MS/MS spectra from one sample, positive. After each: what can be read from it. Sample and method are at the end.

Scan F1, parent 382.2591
++++ [>50%] at m/z 347.1858, 109.0650 [C7H9O+], 365.1961, 95.0493 [C6H7O+].
+++ [20-50%] at m/z 171.1381 [C10H19O2+], 119.0857 [C9H11+], 333.1700, 139.1117 [C9H15O+], 329.1748, 301.1803 [C19H25O3+ (C2H11NO2 lost)], 287.1644 [C18H23O3+ (C3H13NO2 lost)], 319.1907 [C19H27O4+ (C2H9NO lost)], 83.0857 [C6H11+], 89.0599, 91.0543 [C7H7+], 205.1223 [C13H17O2+], 315.1589, 187.1121 [C13H15O+], 121.1012 [C9H13+], 107.0857 [C8H11+], 147.0806 [C10H11O+], 365.1580, 283.1702 [C19H23O2+ (C2H13NO3 lost)], 145.1013 [C11H13+], 93.0701 [C7H9+], 127.0754 [C7H11O2+], 105.0702 [C8H9+], 135.0808 [C9H11O+], 99.0806 [C6H11O+], 133.1013 [C10H13+], 95.0855 [C7H11+], 159.1171 [C12H15+], 81.0701 [C6H9+], 305.1751 [C18H25O4+ (C3H11NO lost)], 193.1226 [C12H17O2+], 113.0600 [C6H9O2+].
-> C21H36NO5+; most likely C21H32O5 as [M+NH4]+. No structure assigned. (p = 0.81). tR 510 s.

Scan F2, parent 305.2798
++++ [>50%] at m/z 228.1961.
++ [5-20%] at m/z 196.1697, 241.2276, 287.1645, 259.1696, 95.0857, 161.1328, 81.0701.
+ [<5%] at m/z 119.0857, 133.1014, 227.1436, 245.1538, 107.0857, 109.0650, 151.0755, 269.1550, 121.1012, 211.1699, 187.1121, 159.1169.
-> Candidate ion formulas, none certain: C16H37N2O3+ 0.17. Low-mass fragments fit 95.0857 C7H11+, 81.0701 C6H9+. tR 505 s.

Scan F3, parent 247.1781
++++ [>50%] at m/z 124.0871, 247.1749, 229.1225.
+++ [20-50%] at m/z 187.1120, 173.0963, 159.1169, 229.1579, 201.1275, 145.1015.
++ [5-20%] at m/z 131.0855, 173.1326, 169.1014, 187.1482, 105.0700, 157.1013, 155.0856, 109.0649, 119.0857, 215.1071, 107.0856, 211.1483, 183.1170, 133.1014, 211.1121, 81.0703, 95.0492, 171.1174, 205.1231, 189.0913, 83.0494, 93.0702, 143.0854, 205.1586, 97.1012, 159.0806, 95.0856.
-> Low-mass fragments fit 109.0649 C7H9O+, 107.0856 C8H11+, 97.1012 C7H13+, 95.0856 C7H11+, 95.0492 C6H7O+, 93.0702 C7H9+, 83.0494 C5H7O+, 81.0703 C6H9+. tR 507 s.

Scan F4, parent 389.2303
++++ [>50%] at m/z 389.2318 [C21H34NaO5+ (precursor)].
++ [5-20%] at m/z 371.2215, 357.2050 [C20H30NaO4+ (CH4O lost)], 273.1465 [C15H22NaO3+].
+ [<5%] at m/z 339.1946, 371.1838, 95.0856 [C7H11+], 325.1808, 107.0856 [C8H11+], 119.0854 [C9H11+], 145.1014 [C11H13+], 161.0965 [C11H13O+], 311.1649, 195.1175 [C15H15+], 133.1015 [C10H13+], 109.1014 [C8H13+], 83.0493 [C5H7O+], 151.0758 [C9H11O2+], 343.1918, 93.0701 [C7H9+], 157.1017 [C12H13+], 121.1013 [C9H13+], 131.0859 [C10H11+], 175.1122 [C12H15O+], 149.0962 [C10H13O+], 135.0807 [C9H11O+], 185.0966 [C13H13O+], 95.0492 [C6H7O+], 81.0701 [C6H9+], 123.0805 [C8H11O+], 169.1021 [C13H13+], 372.1868, 189.0912 [C12H13O2+], 223.1490, 173.0964 [C12H13O+], 357.1687.
-> C21H34NaO5+; most likely C21H34O5 as [M+Na]+. No structure assigned. (p = 0.74). tR 507 s.
Structure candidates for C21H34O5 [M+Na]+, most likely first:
  Prostaglandin E2 methyl ester, CCCCCC(O)C=CC1C(O)CC(=O)C1CC=CCCCC(=O)OC (0.19)
  Prostaglandin D2 methyl ester, CCCCCC(O)C=CC1C(=O)CC(O)C1CC=CCCCC(=O)OC (0.07)
  not listed (0.74)

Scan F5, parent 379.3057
++++ [>50%] at m/z 83.0858 [C6H11+].
+++ [20-50%] at m/z 89.0598 [C4H9O2+], 97.1013 [C7H13+].
++ [5-20%] at m/z 81.0701 [C6H9+], 107.0704 [C4H11O3+], 95.0857 [C7H11+], 361.2013, 107.0858 [C8H11+], 245.2114 [C14H29O3+], 119.0856 [C9H11+], 109.1014 [C8H13+], 157.1012 [C12H13+], 121.1013 [C9H13+], 123.0807 [C8H11O+], 145.1013 [C11H13+], 149.0967 [C10H13O+], 135.0804 [C9H11O+], 269.1538, 283.1690, 362.1643, 171.1168 [C13H15+], 133.1011 [C10H13+], 347.1863, 159.1170 [C12H15+], 301.1798, 105.0700 [C8H9+], 109.0650 [C7H9O+], 161.0960 [C11H13O+], 241.1234, 163.1117 [C11H15O+], 227.1431, 93.0699 [C7H9+], 87.0441 [C4H7O2+], 301.1434, 344.1626, 361.1625.
-> Ion formula probably C20H43O6+. (p = 0.56). tR 508 s.

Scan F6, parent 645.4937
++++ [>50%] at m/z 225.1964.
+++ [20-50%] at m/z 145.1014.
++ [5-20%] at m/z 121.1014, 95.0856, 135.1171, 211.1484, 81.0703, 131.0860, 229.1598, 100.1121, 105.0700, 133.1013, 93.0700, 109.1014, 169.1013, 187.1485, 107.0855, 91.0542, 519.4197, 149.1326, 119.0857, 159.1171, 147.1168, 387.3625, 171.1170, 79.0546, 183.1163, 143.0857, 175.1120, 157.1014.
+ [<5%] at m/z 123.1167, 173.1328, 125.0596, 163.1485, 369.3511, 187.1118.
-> Low-mass fragments fit 171.1170 C13H15+, 169.1013 C13H13+, 159.1171 C12H15+, 157.1014 C12H13+, 149.1326 C11H17+, 147.1168 C11H15+, 145.1014 C11H13+, 143.0857 C11H11+, 135.1171 C10H15+, 133.1013 C10H13+, 131.0860 C10H11+, 121.1014 C9H13+, 119.0857 C9H11+, 109.1014 C8H13+, 107.0855 C8H11+, 105.0700 C8H9+, 100.1121 C6H14N+, 95.0856 C7H11+, 93.0700 C7H9+, 91.0542 C7H7+, 81.0703 C6H9+, 79.0546 C6H7+. tR 505 s.

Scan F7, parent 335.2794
++++ [>50%] at m/z 83.0857 [C6H11+].
+++ [20-50%] at m/z 97.1013 [C7H13+].
++ [5-20%] at m/z 81.0701 [C6H9+], 95.0856 [C7H11+], 103.0755 [C5H11O2+].
+ [<5%] at m/z 109.1012 [C8H13+], 201.1848, 317.1745, 137.1325, 125.0961, 303.1590.
-> C18H39O5+; most likely C18H38O5 as [M+H]+. No structure assigned. (p = 0.85). tR 507 s.

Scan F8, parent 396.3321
++++ [>50%] at m/z 83.0858 [C6H11+], 89.0599 [C4H9O2+].
+++ [20-50%] at m/z 97.1013 [C7H13+], 107.0704 [C4H11O3+], 125.0962 [C8H13O+].
++ [5-20%] at m/z 245.2112, 379.3064 [C20H43O6+ (NH3 lost)], 81.0701 [C6H9+], 157.1224 [C9H17O2+], 95.0857 [C7H11+], 361.2027, 379.1753, 361.2959 [C20H41O5+ (H2O + NH3 lost)], 87.0443 [C4H7O2+], 303.2527 [C17H35O4+ (C3H11NO2 lost)], 361.1644, 347.1873, 329.1759, 157.1590 [C10H21O+], 109.1013 [C8H13+], 347.1493, 131.1067 [C7H15O2+], 379.2134, 333.1704, 301.1441.
+ [<5%] at m/z 107.0856 [C8H11+], 343.1919, 301.1808, 315.1968, 315.1594, 155.1432 [C10H19O+], 319.1550, 121.1015, 147.1019, 137.1324, 287.1650.
-> Ion formula probably C20H46NO6+. (p = 0.81). tR 506 s.
Structure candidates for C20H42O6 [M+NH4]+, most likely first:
  2-[2-[2-[2-(2-decoxyethoxy)ethoxy]ethoxy]ethoxy]ethanol, CCCCCCCCCCOCCOCCOCCOCCOCCO (0.09)
  CCCCCCCCCCC(O)COCCOCCOCCOCCO (0.05)
  not listed (0.86)

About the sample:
Source given for the study: Ocean Environmental Samples
Acquired on: Q Exactive
Method: Q Exactive
Project: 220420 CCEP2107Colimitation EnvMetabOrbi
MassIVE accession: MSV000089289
